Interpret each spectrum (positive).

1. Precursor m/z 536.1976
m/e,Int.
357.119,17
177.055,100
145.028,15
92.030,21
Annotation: Likely formula C22H30O14 ([M+NH4]+, ion C22H34NO14+). Likely class: Cinnamic acids and derivatives.
Structure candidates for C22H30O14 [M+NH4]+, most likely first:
- Sibiricose A5, COc1cc(C=CC(=O)OC2C(O)C(CO)OC2(CO)OC2OC(CO)C(O)C(O)C2O)ccc1O: 30%
- Arillatose B, COc1cc(C=CC(=O)OCC2OC(OC3(CO)OC(CO)C(O)C3O)C(O)C(O)C2O)ccc1O: 23%
- COc1cc(C=CC(=O)OCC2OC(CO)(OC3OC(CO)C(O)C(O)C3O)C(O)C2O)ccc1O: 9%
- COc1cc(C=CC(=O)OC2C(OC3C(O)C(O)OC(CO)C3O)OC(CO)C(O)C2O)ccc1O: 4%
- something else: 34%

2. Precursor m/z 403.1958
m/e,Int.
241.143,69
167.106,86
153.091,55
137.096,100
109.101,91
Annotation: Mass differences fit C6H10O5 to 241.143. Tentative composition C19H31O9+.

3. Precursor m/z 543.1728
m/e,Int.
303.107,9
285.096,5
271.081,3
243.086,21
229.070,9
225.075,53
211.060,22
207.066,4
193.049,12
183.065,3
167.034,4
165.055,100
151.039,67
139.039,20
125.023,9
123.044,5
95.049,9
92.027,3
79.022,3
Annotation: Small ions: 139.039 C7H7O3+, 125.023 C6H5O3+, 95.049 C6H7O+. No formula scored well. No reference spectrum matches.

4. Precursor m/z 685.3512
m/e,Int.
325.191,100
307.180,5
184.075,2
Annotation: Ranked ion formulas (unconfirmed): C37H53N2O8S+ (score 0.23, explains 100%). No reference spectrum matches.

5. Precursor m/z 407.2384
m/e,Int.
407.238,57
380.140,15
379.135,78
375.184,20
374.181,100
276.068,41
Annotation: Tentative composition C18H35N2O8+. Another ion of the same compound would help confirm this. Some main peaks are unassigned, so the spectrum may be mixed.

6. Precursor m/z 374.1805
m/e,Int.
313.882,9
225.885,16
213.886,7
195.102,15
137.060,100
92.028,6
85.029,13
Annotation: [M+NH4]+ of C17H24O8; a weak lead is Zingerone I(2)-glucopyranoside, COc1cc(CCC(C)=O)ccc1OC1OC(CO)C(O)C(O)C1O or something close to it. Likely class: Organooxygen compounds.
Structure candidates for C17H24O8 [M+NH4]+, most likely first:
- Zingerone I(2)-glucopyranoside, COc1cc(CCC(C)=O)ccc1OC1OC(CO)C(O)C(O)C1O: 65%
- something else: 35%

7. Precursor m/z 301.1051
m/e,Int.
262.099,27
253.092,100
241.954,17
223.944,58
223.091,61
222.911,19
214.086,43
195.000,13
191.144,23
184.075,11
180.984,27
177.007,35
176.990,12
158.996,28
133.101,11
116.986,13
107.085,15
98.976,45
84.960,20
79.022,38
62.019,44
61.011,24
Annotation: Small ions: 133.101 C10H13+, 107.085 C8H11+. No formula scored well. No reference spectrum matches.

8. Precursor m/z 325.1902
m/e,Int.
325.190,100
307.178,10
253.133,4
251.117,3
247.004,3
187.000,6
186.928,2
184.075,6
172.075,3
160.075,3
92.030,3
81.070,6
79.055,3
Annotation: Small ions: 81.070 C6H9+, 79.055 C6H7+. No formula scored well. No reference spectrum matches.

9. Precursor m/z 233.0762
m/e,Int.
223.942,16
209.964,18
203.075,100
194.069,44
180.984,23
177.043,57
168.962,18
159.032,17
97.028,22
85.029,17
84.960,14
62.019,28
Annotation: Small ions: 97.028 C5H5O2+, 85.029 C4H5O2+. No formula scored well. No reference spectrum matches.

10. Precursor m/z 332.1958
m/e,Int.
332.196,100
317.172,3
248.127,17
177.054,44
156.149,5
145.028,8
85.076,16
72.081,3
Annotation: Small ions: 156.149 C8H18N3+, 85.076 C4H9N2+, 72.081 C4H10N+. No formula scored well. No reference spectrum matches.

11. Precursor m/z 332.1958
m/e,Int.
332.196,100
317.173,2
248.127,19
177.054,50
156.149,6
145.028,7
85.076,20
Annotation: Small ions: 156.149 C8H18N3+, 85.076 C4H9N2+. No formula scored well. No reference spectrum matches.

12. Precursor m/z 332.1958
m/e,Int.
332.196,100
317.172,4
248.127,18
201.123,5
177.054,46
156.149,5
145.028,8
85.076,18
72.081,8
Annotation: Small ions: 85.076 C4H9N2+, 72.081 C4H10N+. No formula scored well. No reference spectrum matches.

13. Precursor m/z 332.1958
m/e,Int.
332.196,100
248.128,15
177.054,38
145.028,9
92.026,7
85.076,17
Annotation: Small ions: 85.076 C4H9N2+. Ranked ion formulas (unconfirmed): C18H26N3O3+ (score 0.13, explains 87%). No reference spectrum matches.

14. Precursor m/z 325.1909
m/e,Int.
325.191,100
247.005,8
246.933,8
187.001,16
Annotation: Tentative composition C20H25N2O2+.

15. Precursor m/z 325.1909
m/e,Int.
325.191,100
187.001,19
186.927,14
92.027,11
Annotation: Composition C20H25N2O2+; not identified further. This scan alone may not settle the call.

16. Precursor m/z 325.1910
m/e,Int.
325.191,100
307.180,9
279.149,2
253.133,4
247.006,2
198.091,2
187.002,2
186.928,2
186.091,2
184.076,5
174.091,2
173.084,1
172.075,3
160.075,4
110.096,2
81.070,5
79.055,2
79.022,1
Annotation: Mass differences fit H2O to 307.180, C2H6O to 279.149. Small ions: 160.075 C10H10NO+, 110.096 C7H12N+, 79.055 C6H7+. No formula scored well. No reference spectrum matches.

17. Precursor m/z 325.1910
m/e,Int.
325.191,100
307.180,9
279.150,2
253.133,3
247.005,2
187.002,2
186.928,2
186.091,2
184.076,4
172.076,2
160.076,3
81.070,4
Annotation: Mass differences fit H2O to 307.180, C2H6O to 279.150. No formula scored well. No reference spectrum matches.

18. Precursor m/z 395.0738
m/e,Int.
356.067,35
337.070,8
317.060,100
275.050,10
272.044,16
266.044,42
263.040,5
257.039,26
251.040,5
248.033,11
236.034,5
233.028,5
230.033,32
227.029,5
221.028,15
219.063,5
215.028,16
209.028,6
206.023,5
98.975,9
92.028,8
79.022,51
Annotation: Tentative composition C16H20KO9+. Another ion of the same compound would help confirm this. Some main peaks are unassigned, so the spectrum may be mixed.

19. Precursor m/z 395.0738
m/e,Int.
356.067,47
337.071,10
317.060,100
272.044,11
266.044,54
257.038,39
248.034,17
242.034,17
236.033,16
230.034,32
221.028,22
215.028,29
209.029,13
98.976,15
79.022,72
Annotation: Composition C16H20KO9+; not identified further. Another ion of the same compound would help confirm this. Some main peaks are unassigned, so the spectrum may be mixed.

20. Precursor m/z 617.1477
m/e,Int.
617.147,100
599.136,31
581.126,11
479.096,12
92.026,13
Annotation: Mass differences fit H2O to 599.136, 2 H2O to 581.126. [M+Na]+ of C27H30O15; a weak lead is COc1cc(-c2cc(=O)c3c(O)c(C4OC(CO)C(O)C(O)C4O)c(O)c(C4OCC(O)C(O)C4O)c3o2)ccc1O or something close to it.
Structure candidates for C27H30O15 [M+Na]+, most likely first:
- Vicenin 2, O=c1cc(-c2ccc(O)cc2)oc2c(C3OC(CO)C(O)C(O)C3O)c(O)c(C3OC(CO)C(O)C(O)C3O)c(O)c12: 30%
- O=C(C=Cc1ccc(O)cc1)C1=C(O)C2=C(OC3C2OC(CO)C(O)C3O)C(O)(C2OC(CO)C(O)C(O)C2O)C1=O: 5%
- COc1ccc(-c2cc(=O)c3c(O)c(C4OC(CO)C(O)C(O)C4O)c(O)c(C4OC(CO)C(O)C4O)c3o2)cc1O: 4%
- COc1cc(-c2cc(=O)c3c(O)c(C4OC(CO)C(O)C(O)C4O)c(O)c(C4OCC(O)C(O)C4O)c3o2)ccc1O: 4%
- COc1ccc(-c2cc(=O)c3c(O)c(C4OC(CO)C(O)C(O)C4O)c(O)c(C4OCC(O)C(O)C4O)c3o2)cc1O: 4%
- something else: 53%

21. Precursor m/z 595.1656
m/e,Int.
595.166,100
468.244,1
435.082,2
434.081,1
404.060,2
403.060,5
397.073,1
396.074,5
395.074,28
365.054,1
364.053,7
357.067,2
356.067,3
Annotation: Composition C27H31O15+; not identified further. This scan alone may not settle the call.

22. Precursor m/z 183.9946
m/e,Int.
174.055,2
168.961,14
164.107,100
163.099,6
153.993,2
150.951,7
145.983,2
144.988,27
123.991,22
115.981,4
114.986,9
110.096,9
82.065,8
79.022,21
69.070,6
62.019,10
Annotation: No formula scored well. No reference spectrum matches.
